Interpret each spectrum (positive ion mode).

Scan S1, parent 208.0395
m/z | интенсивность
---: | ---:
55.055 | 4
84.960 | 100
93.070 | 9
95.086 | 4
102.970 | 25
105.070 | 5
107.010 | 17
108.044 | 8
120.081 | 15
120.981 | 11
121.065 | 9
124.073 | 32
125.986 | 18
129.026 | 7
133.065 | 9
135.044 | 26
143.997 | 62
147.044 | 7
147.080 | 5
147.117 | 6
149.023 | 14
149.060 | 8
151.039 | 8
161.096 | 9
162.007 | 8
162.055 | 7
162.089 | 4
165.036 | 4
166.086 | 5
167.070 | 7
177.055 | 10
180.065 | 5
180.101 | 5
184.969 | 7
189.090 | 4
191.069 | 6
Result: Likely inorganic or metal-containing ion. This scan alone may not settle the call. Estimated probability 0.78. Eluted at 1.5 min.

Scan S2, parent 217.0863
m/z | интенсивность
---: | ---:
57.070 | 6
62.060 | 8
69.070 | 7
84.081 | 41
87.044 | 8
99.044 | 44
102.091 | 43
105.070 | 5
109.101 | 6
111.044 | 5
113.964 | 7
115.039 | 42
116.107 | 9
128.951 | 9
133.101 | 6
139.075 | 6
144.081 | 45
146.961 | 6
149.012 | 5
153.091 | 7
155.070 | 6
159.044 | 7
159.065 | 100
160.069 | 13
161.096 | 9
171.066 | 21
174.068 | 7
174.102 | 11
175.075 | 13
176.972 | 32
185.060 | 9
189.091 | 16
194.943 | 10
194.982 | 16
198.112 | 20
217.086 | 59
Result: Neutral losses: CO to 189.091, C2H2O to 175.075. Small ions: 144.081 C10H10N+, 111.044 C6H7O2+, 105.070 C8H9+, 102.091 C5H12NO+, 99.044 C5H7O2+, 84.081 C5H10N+, 69.070 C5H9+, 62.060 C2H8NO+. Often a marker: 84.081 (lysine or pipecolate immonium); isomers are possible. Eluted at 1.3 min.

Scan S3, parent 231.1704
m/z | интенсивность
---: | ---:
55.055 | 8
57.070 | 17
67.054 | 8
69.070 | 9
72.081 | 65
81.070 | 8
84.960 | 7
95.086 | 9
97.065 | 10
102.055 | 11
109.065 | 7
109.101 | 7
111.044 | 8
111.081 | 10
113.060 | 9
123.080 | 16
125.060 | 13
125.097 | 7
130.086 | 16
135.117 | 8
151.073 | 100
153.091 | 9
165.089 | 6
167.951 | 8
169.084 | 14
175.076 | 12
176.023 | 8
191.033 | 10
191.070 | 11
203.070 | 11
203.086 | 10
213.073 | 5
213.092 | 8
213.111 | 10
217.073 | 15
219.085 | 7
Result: Ion formula C11H23N2O3+; adduct and structure open. This scan alone may not settle the call. Eluted at 1.4 min.

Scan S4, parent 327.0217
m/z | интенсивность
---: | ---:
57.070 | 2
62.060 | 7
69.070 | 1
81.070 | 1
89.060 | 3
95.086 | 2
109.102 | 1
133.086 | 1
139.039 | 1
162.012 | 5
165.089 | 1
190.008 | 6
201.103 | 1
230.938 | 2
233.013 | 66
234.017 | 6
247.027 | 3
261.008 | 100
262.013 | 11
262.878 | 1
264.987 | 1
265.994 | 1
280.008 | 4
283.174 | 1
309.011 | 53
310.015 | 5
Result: [M+H]+ of C11H10N4O4S2; best candidate, uncertain: Hirudonucleodisulfide b, CSc1c(C(O)CO)sc2nc3[nH]c(=O)[nH]c(=O)c3nc12. Class: Pteridines and derivatives. Estimated probability 0.69. Eluted at 1.4 min.
Candidates for C11H10N4O4S2 [M+H]+, with the chance of each: Hirudonucleodisulfide b, CSc1c(C(O)CO)sc2nc3[nH]c(=O)[nH]c(=O)c3nc12 (69%); other (31%)

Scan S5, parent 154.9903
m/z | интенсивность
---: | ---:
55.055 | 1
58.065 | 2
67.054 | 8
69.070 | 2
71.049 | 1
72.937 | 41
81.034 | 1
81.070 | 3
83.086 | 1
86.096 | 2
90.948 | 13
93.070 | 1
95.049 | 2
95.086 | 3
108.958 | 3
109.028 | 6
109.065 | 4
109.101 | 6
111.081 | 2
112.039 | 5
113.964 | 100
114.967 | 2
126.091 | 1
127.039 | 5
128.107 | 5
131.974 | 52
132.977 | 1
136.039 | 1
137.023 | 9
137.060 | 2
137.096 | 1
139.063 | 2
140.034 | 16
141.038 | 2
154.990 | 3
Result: Probably not a sample metabolite as such: iron adduct ion, FeC4H7N2O+. Estimated probability 0.93. Eluted at 1.4 min.

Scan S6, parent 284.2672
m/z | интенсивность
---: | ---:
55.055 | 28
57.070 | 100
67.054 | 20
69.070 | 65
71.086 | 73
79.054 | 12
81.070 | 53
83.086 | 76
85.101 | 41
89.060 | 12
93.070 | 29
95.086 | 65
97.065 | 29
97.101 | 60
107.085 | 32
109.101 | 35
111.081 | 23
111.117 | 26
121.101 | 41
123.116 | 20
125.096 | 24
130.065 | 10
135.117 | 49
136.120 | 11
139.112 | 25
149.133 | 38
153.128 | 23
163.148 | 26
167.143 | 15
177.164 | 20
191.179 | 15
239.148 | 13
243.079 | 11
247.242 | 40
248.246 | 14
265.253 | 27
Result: Small ions: 83.086 C6H11+, 81.070 C6H9+, 79.054 C6H7+, 71.086 C5H11+, 69.070 C5H9+, 67.054 C5H7+, 57.070 C4H9+, 55.055 C4H7+. Eluted at 1.3 min.

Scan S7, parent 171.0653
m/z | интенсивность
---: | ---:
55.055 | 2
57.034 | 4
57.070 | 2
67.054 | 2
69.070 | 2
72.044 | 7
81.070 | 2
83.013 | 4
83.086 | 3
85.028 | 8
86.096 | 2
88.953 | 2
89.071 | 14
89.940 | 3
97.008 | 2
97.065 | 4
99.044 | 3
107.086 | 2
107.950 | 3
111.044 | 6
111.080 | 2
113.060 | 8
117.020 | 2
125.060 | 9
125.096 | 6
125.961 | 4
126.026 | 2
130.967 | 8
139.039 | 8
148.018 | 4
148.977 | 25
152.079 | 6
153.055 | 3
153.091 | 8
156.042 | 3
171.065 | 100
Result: Tentative composition C8H11O4+. Eluted at 1.3 min.

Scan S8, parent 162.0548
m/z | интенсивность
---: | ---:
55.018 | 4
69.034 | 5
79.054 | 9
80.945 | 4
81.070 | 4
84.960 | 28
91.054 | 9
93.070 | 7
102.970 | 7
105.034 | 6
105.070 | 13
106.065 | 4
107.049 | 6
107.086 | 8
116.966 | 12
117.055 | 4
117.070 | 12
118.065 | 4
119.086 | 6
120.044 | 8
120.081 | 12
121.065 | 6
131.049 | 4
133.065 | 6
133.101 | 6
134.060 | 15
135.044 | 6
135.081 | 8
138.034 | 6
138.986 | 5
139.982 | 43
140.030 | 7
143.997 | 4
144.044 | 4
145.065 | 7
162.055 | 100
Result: Tentative composition C9H8NO2+. Eluted at 1.5 min.

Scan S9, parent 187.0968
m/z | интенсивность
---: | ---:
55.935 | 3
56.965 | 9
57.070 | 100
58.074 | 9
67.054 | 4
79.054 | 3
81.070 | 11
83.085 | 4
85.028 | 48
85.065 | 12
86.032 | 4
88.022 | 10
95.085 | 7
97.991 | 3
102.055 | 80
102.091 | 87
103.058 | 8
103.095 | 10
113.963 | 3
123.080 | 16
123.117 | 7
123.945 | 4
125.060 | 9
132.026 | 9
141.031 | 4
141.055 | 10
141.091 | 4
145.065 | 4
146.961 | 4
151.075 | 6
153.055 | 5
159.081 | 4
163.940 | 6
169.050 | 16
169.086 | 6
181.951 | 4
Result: Tentative composition C9H15O4+. Estimated probability 0.61. Eluted at 1.4 min.

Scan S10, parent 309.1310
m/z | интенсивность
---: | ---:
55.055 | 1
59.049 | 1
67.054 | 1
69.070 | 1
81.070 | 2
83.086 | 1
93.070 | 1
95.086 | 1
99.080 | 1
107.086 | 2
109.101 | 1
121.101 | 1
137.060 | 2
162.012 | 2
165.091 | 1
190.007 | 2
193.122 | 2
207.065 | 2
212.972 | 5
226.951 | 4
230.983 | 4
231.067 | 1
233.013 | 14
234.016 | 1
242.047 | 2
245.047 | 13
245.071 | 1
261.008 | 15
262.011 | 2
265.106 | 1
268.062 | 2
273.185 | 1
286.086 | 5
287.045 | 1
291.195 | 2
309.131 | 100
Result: Tentative composition C14H22NaO6+. This scan alone may not settle the call. Eluted at 1.5 min.

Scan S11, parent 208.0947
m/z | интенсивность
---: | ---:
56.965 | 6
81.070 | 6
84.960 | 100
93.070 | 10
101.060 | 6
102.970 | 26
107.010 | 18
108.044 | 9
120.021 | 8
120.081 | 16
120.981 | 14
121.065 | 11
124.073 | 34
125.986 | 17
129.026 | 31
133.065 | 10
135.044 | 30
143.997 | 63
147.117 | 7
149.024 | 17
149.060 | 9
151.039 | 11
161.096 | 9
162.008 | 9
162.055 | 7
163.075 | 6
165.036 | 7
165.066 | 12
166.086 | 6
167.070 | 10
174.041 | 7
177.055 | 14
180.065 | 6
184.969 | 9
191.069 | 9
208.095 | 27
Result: Tentative composition C9H15NNaO3+. Another ion of the same compound would help confirm this. Much of the strong signal is not assigned to this ion. Eluted at 1.4 min.

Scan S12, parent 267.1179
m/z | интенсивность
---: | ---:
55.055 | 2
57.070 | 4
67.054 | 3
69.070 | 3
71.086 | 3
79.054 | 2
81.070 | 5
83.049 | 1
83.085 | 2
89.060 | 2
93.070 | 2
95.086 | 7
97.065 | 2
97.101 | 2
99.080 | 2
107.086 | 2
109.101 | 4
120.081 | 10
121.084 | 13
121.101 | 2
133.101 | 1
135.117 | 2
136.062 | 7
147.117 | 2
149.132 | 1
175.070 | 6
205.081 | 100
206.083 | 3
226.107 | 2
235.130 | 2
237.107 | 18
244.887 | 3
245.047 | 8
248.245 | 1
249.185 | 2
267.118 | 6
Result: Ion C8H16N6NaO3+, likely [M+Na]+ of C8H16N6O3; structure open. This scan alone may not settle the call. Estimated probability 0.73. Eluted at 1.4 min.
Candidates for C8H16N6O3 [M+Na]+, with the chance of each: COCN(COC)c1nc(N)nc(NCO)n1 (34%); COCNc1nc(NCO)nc(NCOC)n1 (7%); COCNc1nc(N)nc(N(CO)COC)n1 (4%); other (55%)

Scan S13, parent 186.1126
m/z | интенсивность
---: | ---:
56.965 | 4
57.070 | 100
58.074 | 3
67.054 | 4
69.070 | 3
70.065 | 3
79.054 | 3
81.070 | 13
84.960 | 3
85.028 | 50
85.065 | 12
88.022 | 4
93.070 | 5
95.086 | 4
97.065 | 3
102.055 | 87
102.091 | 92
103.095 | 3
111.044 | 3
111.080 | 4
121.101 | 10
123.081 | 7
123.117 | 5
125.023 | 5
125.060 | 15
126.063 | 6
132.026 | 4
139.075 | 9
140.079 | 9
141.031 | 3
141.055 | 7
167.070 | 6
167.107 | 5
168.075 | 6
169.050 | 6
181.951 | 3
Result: Ion C9H16NO3+, likely [M+H]+ of C9H15NO3; structure open. Estimated probability 0.82. Eluted at 1.4 min.
Candidates for C9H15NO3 [M+H]+, with the chance of each: CC(=O)CC(=O)NC(=O)CC(C)C (in silico) (7%); 2-methyl-N-(3-oxobutanoyl)butanamide, CCC(C)C(=O)NC(=O)CC(C)=O (6%); N-(3-oxobutanoyl)pentanamide, CCCCC(=O)NC(=O)CC(C)=O (4%); other (83%)

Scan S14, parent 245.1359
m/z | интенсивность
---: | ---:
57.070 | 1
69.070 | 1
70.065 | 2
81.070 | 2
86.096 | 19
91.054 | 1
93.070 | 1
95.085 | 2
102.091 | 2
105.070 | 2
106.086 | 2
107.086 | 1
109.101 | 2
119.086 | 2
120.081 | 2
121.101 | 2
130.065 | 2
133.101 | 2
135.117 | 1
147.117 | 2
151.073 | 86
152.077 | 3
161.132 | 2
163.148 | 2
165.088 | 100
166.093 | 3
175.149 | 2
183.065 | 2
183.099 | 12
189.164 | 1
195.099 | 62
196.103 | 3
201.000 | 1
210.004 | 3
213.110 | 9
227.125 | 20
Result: Tentative composition C8H17N6O3+. Estimated probability 0.56. Eluted at 1.4 min.

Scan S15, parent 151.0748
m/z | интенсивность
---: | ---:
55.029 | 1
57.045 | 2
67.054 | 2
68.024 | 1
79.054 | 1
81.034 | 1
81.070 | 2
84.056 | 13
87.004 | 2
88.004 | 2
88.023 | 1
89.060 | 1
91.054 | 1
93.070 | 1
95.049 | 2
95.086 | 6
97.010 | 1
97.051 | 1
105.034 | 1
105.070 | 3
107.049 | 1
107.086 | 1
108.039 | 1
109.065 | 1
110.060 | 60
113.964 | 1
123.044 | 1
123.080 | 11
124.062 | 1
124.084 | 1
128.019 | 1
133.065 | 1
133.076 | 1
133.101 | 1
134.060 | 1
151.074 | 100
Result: Neutral losses: CO to 123.080. Small ions: 123.080 C8H11O+, 110.060 C6H8NO+, 105.070 C8H9+, 95.086 C7H11+, 84.056 C3H6N3+. Eluted at 1.4 min.

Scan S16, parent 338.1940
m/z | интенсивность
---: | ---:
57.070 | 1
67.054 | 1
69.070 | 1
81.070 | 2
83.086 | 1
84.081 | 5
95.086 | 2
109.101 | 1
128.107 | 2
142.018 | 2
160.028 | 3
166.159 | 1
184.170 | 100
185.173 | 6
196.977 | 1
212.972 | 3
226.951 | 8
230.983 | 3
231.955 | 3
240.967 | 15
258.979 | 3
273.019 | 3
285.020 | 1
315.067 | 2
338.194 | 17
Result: Ion C16H29NNaO5+, likely [M+Na]+ of C16H29NO5; structure open. Another ion of the same compound would help confirm this. Estimated probability 0.88. Eluted at 1.4 min.

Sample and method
Organism listed for the study: Alternaria
Instrument: Q Exactive
This injection: method: C18 reverse phase, positive ESI, Q Exactive; material: fungal culture extract; time: 3 weeks; extract: ethyl acetate
Study: Chemical and Genetic Fungal Diversity
Keywords: LCMS, ALTERNARIA
Repository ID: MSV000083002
